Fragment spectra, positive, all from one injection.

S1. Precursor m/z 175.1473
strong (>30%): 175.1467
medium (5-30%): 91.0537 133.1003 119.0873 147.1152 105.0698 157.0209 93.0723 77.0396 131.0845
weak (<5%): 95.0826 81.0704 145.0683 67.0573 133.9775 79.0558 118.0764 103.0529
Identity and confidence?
Composition C13H19+; not identified further. A better scan would help confirm this. RT = 3.0 min

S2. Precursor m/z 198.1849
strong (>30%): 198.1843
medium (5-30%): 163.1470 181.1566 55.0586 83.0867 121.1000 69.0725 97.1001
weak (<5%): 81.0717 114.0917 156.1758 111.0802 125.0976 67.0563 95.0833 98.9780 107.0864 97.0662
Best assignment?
Composition C12H24NO+; not identified further. A better scan would help confirm this. RT = 3.0 min

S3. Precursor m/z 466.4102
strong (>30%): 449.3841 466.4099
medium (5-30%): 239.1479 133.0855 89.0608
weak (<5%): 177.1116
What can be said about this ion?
[M+NH4]+ of C25H52O6; a weak lead is CCCCCCCCCCCCCCCOCCOCCOCCOCCOCCO or something close to it. RT = 3.1 min.
Fragment ions: 239.1479 = C10H23O6+; 449.3841 = C25H53O6+ loss of NH3; 466.4099 = C25H56NO6+ precursor
Possible structures for C25H52O6 [M+NH4]+ (probability): CCCCCCCCCCCCCCCOCCOCCOCCOCCOCCO (0.59); not listed (0.41)

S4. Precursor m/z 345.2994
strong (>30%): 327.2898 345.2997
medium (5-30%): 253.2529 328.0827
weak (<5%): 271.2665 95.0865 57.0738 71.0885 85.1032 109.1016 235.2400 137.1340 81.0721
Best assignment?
C20H41O4+; most likely C20H40O4 as [M+H]+. No structure assigned. A better scan would help confirm this. RT = 3.1 min.
Fragment ions: 95.0865 = C7H11+; 253.2529 = C17H33O+ loss of C3H8O3; 327.2898 = C20H39O3+ loss of H2O; 345.2997 = C20H41O4+ precursor

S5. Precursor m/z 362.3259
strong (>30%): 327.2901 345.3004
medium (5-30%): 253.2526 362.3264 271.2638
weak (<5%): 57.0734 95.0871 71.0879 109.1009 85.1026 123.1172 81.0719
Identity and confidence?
Likely the lipid MG 17:0 (C20H40O4, [M+NH4]+). RT = 3.1 min.
Fragment ions: 253.2526 = C17H33O+; 271.2638 = C17H35O2+ loss of C3H9NO2; 327.2901 = C20H39O3+ loss of H2O + NH3; 345.3004 = C20H41O4+ loss of NH3; 362.3264 = C20H44NO4+ precursor

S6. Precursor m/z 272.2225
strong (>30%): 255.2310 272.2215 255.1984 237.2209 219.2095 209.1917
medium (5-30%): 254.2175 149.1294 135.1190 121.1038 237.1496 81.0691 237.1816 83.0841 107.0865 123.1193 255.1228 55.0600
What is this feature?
Low-mass fragments fit 81.0691 C6H9+. RT = 3.1 min

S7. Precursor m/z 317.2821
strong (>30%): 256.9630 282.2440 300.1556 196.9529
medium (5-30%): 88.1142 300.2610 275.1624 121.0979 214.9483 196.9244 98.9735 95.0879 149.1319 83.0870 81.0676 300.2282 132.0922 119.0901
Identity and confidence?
Mass differences fit H2O + NH3 to 282.2440. Low-mass fragments fit 149.1319 C11H17+. RT = 3.2 min

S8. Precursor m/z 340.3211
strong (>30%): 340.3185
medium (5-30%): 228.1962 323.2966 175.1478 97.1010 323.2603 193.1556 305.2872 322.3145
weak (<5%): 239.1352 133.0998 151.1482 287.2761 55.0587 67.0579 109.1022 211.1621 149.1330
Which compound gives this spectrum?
Composition C21H42NO2+; not identified further. RT = 3.2 min

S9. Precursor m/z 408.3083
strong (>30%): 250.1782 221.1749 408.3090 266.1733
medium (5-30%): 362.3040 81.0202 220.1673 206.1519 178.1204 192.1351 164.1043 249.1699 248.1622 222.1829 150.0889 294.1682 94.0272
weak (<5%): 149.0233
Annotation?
Best ion formula, uncertain: C24H42NO4+. A better scan would help confirm this. RT = 3.2 min.
Fragment ions: 149.0233 = C8H5O3+; 221.1749 = C11H25O4+; 266.1733 = C15H24NO3+; 294.1682 = C16H24NO4+; 362.3040 = C23H40NO2+ loss of CH2O2; 408.3090 = C24H42NO4+ precursor

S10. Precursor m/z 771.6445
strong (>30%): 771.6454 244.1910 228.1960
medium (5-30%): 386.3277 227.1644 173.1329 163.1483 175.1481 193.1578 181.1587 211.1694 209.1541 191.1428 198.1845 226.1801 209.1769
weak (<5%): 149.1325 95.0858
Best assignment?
Low-mass fragments fit 173.1329 C13H17+, 163.1483 C12H19+, 149.1325 C11H17+, 95.0858 C7H11+. RT = 3.2 min

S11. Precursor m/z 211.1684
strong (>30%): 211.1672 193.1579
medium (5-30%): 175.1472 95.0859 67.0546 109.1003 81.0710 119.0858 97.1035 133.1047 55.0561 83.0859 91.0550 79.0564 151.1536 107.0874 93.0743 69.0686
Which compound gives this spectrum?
Mass differences fit H2O to 193.1579, 2 H2O to 175.1472. Low-mass fragments fit 95.0859 C7H11+, 83.0859 C6H11+, 67.0546 C5H7+. RT = 3.2 min

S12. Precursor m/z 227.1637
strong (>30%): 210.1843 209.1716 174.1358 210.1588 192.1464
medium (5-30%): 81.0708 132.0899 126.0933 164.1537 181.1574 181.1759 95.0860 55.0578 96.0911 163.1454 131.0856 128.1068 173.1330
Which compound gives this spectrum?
Composition C13H23O3+; not identified further. This ion alone may not settle the call. Some main peaks are unassigned, so the spectrum may be mixed. RT = 3.2 min

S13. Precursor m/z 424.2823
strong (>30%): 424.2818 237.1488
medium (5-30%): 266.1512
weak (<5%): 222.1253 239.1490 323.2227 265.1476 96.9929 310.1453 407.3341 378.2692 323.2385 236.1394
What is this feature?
Candidate ion formulas, none certain: C20H43NO6P+ (score 0.41, explains 71%). RT = 3.3 min

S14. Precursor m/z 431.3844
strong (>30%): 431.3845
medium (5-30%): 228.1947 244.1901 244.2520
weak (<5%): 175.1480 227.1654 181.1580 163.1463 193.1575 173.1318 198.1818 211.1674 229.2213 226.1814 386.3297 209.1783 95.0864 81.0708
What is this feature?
Low-mass fragments fit 173.1318 C13H17+, 95.0864 C7H11+, 81.0708 C6H9+. Candidate ion formulas, none certain: C24H51N2O4+ (score 0.46, explains 75%). RT = 3.3 min

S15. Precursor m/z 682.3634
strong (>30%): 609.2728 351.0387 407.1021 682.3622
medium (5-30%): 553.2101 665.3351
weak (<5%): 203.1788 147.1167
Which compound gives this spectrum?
Mass differences fit NH3 to 665.3351. Candidate ion formulas, none certain: C44H48N3O4+ (score 0.11, explains 100%). RT = 3.3 min

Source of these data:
Sample origin: Homo sapiens
This injection: material: cultured cells; strain: GSC 8-11; genotype: ACADM knockdown (shACADM4)
Dataset: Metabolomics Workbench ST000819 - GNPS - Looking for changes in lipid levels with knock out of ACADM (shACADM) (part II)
Keywords: Metabolomics Workbench, ST000819, MS analysis
